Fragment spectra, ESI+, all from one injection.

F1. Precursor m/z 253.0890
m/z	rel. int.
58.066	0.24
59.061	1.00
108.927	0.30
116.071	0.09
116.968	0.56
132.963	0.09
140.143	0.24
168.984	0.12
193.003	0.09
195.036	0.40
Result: Not annotated. tR 1.6 min.

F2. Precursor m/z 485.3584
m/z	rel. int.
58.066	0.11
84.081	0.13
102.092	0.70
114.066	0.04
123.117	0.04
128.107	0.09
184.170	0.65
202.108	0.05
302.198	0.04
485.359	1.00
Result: [M+H]+ of C26H48N2O6; a weak lead is CC1(C)CC(OC(=O)CCC(=O)OC2CC(C)(C)N(CCO)C(C)(C)C2)CC(C)(C)N1CCO or something close to it. tR 1.6 min.
Ranked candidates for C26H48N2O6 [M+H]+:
  40% CC1(C)CC(OC(=O)CCC(=O)OC2CC(C)(C)N(CCO)C(C)(C)C2)CC(C)(C)N1CCO
  3% CCON1C(C)(C)CC(OC(=O)CCC(=O)OC2CC(C)(C)N(OCC)C(C)(C)C2)CC1(C)C
  3% CC1(C)CC(O)CC(C)(C)N1CCOC(=O)CCC(=O)OC1CC(C)(C)N(CCO)C(C)(C)C1 (in silico)
  3% CC(O)N1C(C)(C)CC(OC(=O)CCC(=O)OC2CC(C)(C)N(C(C)O)C(C)(C)C2)CC1(C)C
  51% something else
Assigned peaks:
  58.066: C3H8N+
  84.081: C5H10N+
  102.092: C5H12NO+
  123.117: C9H15+
  128.107: C7H14NO+
  184.170: C11H22NO+
  202.108: C9H16NO4+
  302.198: C15H28NO5+ loss of C11H21NO
  485.359: C26H49N2O6+ precursor

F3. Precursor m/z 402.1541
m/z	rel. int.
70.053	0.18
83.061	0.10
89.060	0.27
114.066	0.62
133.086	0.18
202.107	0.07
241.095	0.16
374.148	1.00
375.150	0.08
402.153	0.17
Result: Low-mass fragments fit 114.066 C4H8N3O+, 89.060 C4H9O2+, 83.061 C4H7N2+. Possible markers: 89.060 (polyethylene glycol unit). tR 1.6 min.

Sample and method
Species: Homo sapiens
Acquired on: Q-Exactive MS
Study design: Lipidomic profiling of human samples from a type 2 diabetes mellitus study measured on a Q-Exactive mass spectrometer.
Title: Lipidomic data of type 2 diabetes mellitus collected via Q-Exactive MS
